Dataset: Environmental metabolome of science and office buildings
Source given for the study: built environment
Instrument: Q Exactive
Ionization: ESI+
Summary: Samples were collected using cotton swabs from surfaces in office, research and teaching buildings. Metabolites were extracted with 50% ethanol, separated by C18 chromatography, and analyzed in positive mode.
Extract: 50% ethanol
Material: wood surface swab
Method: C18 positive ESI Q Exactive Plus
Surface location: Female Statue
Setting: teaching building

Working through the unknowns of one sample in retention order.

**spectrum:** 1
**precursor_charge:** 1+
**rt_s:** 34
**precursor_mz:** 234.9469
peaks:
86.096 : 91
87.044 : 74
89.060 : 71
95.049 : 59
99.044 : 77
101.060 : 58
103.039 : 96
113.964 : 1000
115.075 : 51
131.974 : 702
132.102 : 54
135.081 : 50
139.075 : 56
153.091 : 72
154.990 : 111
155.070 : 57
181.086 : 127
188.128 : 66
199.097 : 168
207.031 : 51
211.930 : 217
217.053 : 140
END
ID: Likely iron adduct ion: FeC4H7N2O4S+.

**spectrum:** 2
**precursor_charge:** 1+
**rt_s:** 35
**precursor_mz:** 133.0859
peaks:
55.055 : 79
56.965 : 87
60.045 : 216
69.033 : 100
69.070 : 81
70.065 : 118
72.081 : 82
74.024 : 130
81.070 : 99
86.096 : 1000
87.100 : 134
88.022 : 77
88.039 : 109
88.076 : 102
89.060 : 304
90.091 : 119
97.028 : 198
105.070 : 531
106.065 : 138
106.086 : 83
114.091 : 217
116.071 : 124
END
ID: Small ions: 89.060 C4H9O2+, 88.076 C4H10NO+, 88.039 C3H6NO2+, 81.070 C6H9+, 74.024 C2H4NO2+, 72.081 C4H10N+, 70.065 C4H8N+, 69.070 C5H9+, 60.045 C2H6NO+, 55.055 C4H7+.

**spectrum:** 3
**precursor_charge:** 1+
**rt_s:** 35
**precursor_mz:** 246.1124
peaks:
72.081 : 54 C4H10N+ (C10H6O3 lost)
81.070 : 44 C6H9+ (C8H7NO3 lost)
86.060 : 47 C4H8NO+ (C10H8O2 lost)
86.096 : 80
95.085 : 73 C7H11+ (C7H5NO3 lost)
99.044 : 62 C5H7O2+ (C9H9NO lost)
100.076 : 73 C5H10NO+ (C9H6O2 lost)
100.112 : 224
111.044 : 65 C6H7O2+ (C8H9NO lost)
114.091 : 61 C6H12NO+ (C8H4O2 lost)
118.122 : 53
124.087 : 57
132.102 : 50
156.102 : 71
159.044 : 1000 C10H7O2+ (C4H9NO lost)
160.047 : 49
173.081 : 177
200.127 : 56
215.089 : 234
228.122 : 54
228.159 : 103
246.113 : 525 C14H16NO3+ precursor
END
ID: Best ion formula, uncertain: C14H16NO3+. The call may need more than this one scan.

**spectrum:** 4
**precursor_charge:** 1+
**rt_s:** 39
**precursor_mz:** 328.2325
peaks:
87.044 : 105 C4H7O2+
89.060 : 751 C4H9O2+
90.091 : 125
100.112 : 33
103.039 : 109 C4H7O3+
131.070 : 35
133.086 : 583 C6H13O3+ (C8H21NO4 lost)
151.096 : 34
159.082 : 35
177.112 : 200 C8H17O4+ (C6H17NO3 lost)
195.122 : 41 C8H19O5+ (C6H15NO2 lost)
207.030 : 173
227.176 : 52
231.031 : 73
239.149 : 54 C10H23O6+ (C4H11NO lost)
247.026 : 34
265.127 : 33
283.175 : 1000 C12H27O7+ (C2H7N lost)
284.179 : 76
286.991 : 43
310.129 : 45
328.232 : 85 C14H34NO7+ precursor
END
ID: Likely formula C14H30O7 ([M+NH4]+, ion C14H34NO7+). Likely class: Organooxygen compounds.
Possible structures for C14H30O7 [M+NH4]+ (probability): CCOCCOCCOCCOCCOCCOCCO, p=0.12; CCC(O)COCCOCCOCCOCCOCCO, p=0.03; not listed, p=0.85

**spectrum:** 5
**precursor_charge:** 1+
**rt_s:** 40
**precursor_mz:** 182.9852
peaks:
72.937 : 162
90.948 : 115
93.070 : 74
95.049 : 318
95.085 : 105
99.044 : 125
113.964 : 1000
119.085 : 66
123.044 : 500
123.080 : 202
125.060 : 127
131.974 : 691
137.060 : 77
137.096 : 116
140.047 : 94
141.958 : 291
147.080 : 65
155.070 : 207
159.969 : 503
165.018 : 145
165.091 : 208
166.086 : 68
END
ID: Likely iron adduct ion: FeC5H7N2O2+.

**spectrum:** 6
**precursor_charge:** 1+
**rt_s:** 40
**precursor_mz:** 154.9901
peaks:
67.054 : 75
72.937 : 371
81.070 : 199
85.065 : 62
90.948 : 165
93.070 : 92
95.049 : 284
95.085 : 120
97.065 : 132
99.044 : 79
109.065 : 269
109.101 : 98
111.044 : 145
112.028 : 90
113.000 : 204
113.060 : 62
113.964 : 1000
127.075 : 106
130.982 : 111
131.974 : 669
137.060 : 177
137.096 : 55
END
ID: Likely iron adduct ion: FeC4H7N2O+.

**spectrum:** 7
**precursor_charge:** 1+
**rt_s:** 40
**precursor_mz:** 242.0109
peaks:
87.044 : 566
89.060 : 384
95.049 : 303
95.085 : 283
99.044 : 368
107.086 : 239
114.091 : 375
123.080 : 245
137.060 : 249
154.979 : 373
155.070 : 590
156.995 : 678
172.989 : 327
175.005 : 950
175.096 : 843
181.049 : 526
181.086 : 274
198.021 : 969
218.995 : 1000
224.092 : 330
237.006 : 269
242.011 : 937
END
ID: Likely iron adduct ion: FeC8H12NO4+.

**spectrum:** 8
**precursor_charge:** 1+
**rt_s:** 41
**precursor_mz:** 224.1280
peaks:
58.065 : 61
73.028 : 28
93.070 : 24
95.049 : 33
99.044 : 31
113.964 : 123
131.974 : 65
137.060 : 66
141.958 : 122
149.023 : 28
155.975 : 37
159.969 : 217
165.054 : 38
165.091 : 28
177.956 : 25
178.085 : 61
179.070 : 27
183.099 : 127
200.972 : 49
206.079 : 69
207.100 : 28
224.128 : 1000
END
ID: Best ion formula, uncertain: C12H18NO3+.

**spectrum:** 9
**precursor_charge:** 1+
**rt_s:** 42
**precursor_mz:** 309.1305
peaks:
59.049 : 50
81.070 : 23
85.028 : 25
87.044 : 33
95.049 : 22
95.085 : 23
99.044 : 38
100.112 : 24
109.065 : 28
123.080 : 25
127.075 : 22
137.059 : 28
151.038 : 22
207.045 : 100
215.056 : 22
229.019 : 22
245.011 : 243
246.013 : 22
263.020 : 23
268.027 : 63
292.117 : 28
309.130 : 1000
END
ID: Best ion formula, uncertain: C14H22NaO6+. This ion alone may not settle the call.

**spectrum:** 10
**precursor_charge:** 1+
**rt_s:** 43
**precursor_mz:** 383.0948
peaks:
70.065 : 13
85.028 : 31 C4H5O2+
86.060 : 14
86.097 : 13
87.044 : 18 C4H7O2+
89.060 : 17 C4H9O2+
100.112 : 41
102.128 : 15
109.065 : 14 C7H9O+
125.096 : 16 C8H13O+
133.086 : 13 C6H13O3+
164.920 : 49
184.074 : 15
185.042 : 158 C6H10NaO5+ (C9H10O5 lost)
203.022 : 15
207.044 : 17
215.036 : 31
221.043 : 76 C9H10NaO5+ (C6H10O5 lost)
221.078 : 38 C10H14NaO4+ (C5H6O6 lost)
245.011 : 28
263.021 : 40
383.094 : 1000 C15H20NaO10+ precursor
END
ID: Likely formula C15H20O10 ([M+Na]+, ion C15H20NaO10+).

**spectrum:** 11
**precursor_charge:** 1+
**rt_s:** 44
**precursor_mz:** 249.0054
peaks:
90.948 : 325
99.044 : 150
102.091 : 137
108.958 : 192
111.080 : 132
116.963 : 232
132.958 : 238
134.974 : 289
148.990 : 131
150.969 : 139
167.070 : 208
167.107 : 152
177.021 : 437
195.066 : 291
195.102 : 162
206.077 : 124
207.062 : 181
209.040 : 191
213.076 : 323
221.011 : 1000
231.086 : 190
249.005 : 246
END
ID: Likely iron adduct ion: FeC7H13O6+.

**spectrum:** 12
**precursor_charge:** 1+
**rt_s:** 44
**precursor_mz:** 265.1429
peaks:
59.049 : 260 C3H7O+
81.070 : 178 C6H9+ (C9H12O4 lost)
87.044 : 174 C4H7O2+ (C11H14O2 lost)
95.049 : 213 C6H7O+ (C9H14O3 lost)
99.044 : 201 C5H7O2+ (C10H14O2 lost)
100.076 : 1000
100.112 : 216
109.065 : 228 C7H9O+ (C8H12O3 lost)
131.034 : 193 C5H7O4+ (C10H14 lost)
135.081 : 251 C9H11O+ (C6H10O3 lost)
147.080 : 179 C10H11O+ (C5H10O3 lost)
159.117 : 177 C12H15+ (C3H6O4 lost)
161.096 : 178 C11H13O+ (C4H8O3 lost)
165.091 : 229 C10H13O2+ (C5H8O2 lost)
175.075 : 305 C11H11O2+ (C4H10O2 lost)
175.111 : 169 C12H15O+ (C3H6O3 lost)
187.111 : 212 C13H15O+ (C2H6O3 lost)
201.128 : 211 C14H17O+ (CH2O2 + H2O lost)
203.106 : 229 C13H15O2+ (C2H6O2 lost)
225.109 : 204
247.132 : 335 C15H19O3+ (H2O lost)
265.145 : 508 C15H21O4+ precursor
END
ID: Likely formula C15H20O4 ([M+H]+, ion C15H21O4+).

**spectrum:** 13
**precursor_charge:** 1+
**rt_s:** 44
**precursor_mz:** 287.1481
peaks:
60.081 : 36
69.034 : 60 C4H5O+
70.065 : 27
72.081 : 45
86.097 : 30
87.044 : 194 C4H7O2+
89.060 : 42 C4H9O2+ (C10H14O4 lost)
99.044 : 38
100.112 : 41
113.060 : 1000 C6H9O2+ (C8H14O4 lost)
114.063 : 32
125.060 : 28
131.071 : 34
182.154 : 30
199.064 : 29
217.073 : 30
219.122 : 36
241.154 : 53
245.069 : 35
245.982 : 73
263.993 : 55
270.111 : 33
END
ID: Likely formula C14H22O6 ([M+H]+, ion C14H23O6+).
Possible structures for C14H22O6 [M+H]+ (probability): C=C(C)C(=O)OCCOCCOCCOC(=O)C(=C)C, p=0.53; not listed, p=0.47

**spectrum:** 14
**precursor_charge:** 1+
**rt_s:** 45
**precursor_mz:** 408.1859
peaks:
70.065 : 38
72.081 : 13
85.028 : 30
89.060 : 58 C4H9O2+
90.091 : 10
120.081 : 12
125.096 : 16
133.086 : 12
137.060 : 14
139.039 : 11
151.039 : 15
167.070 : 1000 C9H11O3+
168.074 : 56
181.086 : 31
193.086 : 49 C11H13O3+
211.096 : 195 C11H15O4+ (C6H15NO6 lost)
212.101 : 12
228.095 : 10
229.107 : 175 C11H17O5+ (C6H13NO5 lost)
283.175 : 27
303.085 : 30
304.089 : 37
END
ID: [M+NH4]+ of C17H26O10; a weak lead is COc1cc(CC(O)CO)cc(OC)c1OC1OC(CO)C(O)C(O)C1O or something close to it.
Possible structures for C17H26O10 [M+NH4]+ (probability): COc1cc(CC(O)CO)cc(OC)c1OC1OC(CO)C(O)C(O)C1O, p=0.52; Todatriol glucoside, COc1cc(CC(O)COC2OC(CO)C(O)C(O)C2O)cc(O)c1OC, p=0.10; COc1cc(CC(O)COC2OC(CO)C(O)C(O)C2O)cc(OC)c1O, p=0.06; not listed, p=0.32

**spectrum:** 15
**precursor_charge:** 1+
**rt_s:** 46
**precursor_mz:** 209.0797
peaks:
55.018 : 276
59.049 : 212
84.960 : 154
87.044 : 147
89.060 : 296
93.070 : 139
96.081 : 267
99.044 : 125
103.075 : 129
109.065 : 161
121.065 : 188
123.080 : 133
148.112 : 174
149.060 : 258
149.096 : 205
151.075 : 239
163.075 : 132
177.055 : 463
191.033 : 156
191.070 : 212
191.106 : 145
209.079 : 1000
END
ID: Losses from the precursor: H2O to 191.070, CH4O to 177.055, C2H4O2 to 149.060, C3H2O3 to 123.080. Small ions: 151.075 C9H11O2+, 149.096 C10H13O+, 123.080 C8H11O+, 121.065 C8H9O+, 109.065 C7H9O+, 103.075 C5H11O2+, 99.044 C5H7O2+, 93.070 C7H9+, 89.060 C4H9O2+, 87.044 C4H7O2+, 59.049 C3H7O+, 55.018 C3H3O+.

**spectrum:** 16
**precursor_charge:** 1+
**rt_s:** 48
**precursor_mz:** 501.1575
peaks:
70.918 : 6
125.096 : 8 C8H13O+
137.060 : 197 C8H9O2+
138.063 : 22
143.107 : 12 C8H15O2+
215.036 : 5
242.995 : 8
261.005 : 5
297.032 : 6
317.084 : 38 C11H18NaO9+ (C9H12O4 lost)
369.114 : 13 C15H22NaO9+ (C5H8O4 lost)
471.108 : 6
501.158 : 1000 C20H30NaO13+ precursor
END
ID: [M+Na]+ of C20H30O13; a weak lead is Kelampayoside A, COc1cc(OC2OC(COC3OCC(O)(CO)C3O)C(O)C(O)C2O)cc(OC)c1OC or something close to it.
Possible structures for C20H30O13 [M+Na]+ (probability): Kelampayoside A, COc1cc(OC2OC(COC3OCC(O)(CO)C3O)C(O)C(O)C2O)cc(OC)c1OC, p=0.10; COc1cc(OC2OC(COC3OCC(O)C(O)C3O)C(O)C(O)C2O)cc(OC)c1OC, p=0.05; not listed, p=0.85

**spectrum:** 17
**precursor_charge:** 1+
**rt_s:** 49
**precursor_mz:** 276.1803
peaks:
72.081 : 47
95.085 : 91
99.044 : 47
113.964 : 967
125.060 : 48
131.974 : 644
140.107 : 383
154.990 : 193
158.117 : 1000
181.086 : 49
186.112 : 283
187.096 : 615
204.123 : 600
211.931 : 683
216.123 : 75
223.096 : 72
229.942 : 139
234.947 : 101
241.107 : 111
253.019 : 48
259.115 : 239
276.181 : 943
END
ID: Likely formula C13H25NO5 ([M+H]+, ion C13H26NO5+).

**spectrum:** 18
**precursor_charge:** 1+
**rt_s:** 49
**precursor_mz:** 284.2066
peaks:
89.060 : 811 C4H9O2+ (C8H21NO4 lost)
90.063 : 36
107.070 : 18
125.096 : 18
133.086 : 545 C6H13O3+ (C6H17NO3 lost)
134.089 : 31
151.096 : 46 C6H15O4+ (C6H15NO2 lost)
177.112 : 102
178.115 : 10
195.123 : 36
221.011 : 10
239.149 : 1000 C10H23O6+ (C2H7N lost)
240.152 : 67
242.994 : 15
243.032 : 27
253.086 : 35
284.209 : 33 C12H30NO6+ precursor
END
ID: Tentatively 3,6,9,12,15-Pentaoxaheptadecan-1-ol, CCOCCOCCOCCOCCOCCO (C12H26O6, [M+NH4]+). Likely class: Organooxygen compounds.
Possible structures for C12H26O6 [M+NH4]+ (probability): 3,6,9,12,15-Pentaoxaheptadecan-1-ol, CCOCCOCCOCCOCCOCCO, p=0.55; not listed, p=0.45

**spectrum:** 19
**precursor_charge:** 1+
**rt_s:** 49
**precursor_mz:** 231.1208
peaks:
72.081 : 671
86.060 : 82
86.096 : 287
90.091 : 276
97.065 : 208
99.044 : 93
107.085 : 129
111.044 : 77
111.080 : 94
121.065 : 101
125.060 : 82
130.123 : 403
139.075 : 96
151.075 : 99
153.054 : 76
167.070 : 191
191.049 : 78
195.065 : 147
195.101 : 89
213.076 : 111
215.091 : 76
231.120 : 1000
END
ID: Small ions: 125.060 C7H9O2+, 111.080 C7H11O+, 111.044 C6H7O2+, 107.085 C8H11+, 99.044 C5H7O2+, 97.065 C6H9O+, 90.091 C4H12NO+, 86.096 C5H12N+, 86.060 C4H8NO+, 72.081 C4H10N+.

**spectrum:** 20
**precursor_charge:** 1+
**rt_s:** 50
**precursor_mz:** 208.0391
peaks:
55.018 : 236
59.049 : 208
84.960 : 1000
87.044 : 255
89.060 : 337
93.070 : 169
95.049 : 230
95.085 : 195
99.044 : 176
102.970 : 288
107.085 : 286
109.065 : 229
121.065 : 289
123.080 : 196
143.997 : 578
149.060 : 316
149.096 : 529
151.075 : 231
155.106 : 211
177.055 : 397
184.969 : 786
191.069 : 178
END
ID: Small ions: 89.060 C4H9O2+, 87.044 C4H7O2+, 59.049 C3H7O+, 55.018 C3H3O+.

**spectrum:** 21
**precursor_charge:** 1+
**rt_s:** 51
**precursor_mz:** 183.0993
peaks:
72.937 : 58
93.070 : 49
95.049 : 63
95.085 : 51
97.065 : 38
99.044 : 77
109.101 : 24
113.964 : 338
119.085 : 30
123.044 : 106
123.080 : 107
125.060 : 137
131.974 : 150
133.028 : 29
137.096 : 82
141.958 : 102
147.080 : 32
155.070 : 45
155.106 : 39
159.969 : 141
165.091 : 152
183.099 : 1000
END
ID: Best ion formula, uncertain: C6H11N6O+. This scan alone may not settle the call.

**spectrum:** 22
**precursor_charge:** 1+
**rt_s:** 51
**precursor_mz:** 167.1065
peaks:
79.054 : 271 C6H7+ (C4H8O2 lost)
81.070 : 292 C6H9+ (C4H6O2 lost)
84.960 : 1000
85.065 : 401 C5H9O+ (C5H6O lost)
93.070 : 366 C7H9+ (C3H6O2 lost)
97.065 : 226 C6H9O+ (C4H6O lost)
102.970 : 260
103.039 : 623
105.033 : 238 C7H5O+ (C3H10O lost)
107.085 : 793 C8H11+ (C2H4O2 lost)
109.065 : 827 C7H9O+ (C3H6O lost)
120.981 : 199
121.065 : 346 C8H9O+ (C2H6O lost)
121.101 : 440 C9H13+ (CH2O2 lost)
123.080 : 294 C8H11O+ (C2H4O lost)
125.060 : 412 C7H9O2+ (C3H6 lost)
125.096 : 546 C8H13O+ (C2H2O lost)
131.085 : 210 C10H11+ (2 H2O lost)
139.075 : 332 C8H11O2+ (C2H4 lost)
149.060 : 552
149.096 : 413 C10H13O+ (H2O lost)
167.106 : 777 C10H15O2+ precursor
END
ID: Composition C10H15O2+; not identified further.
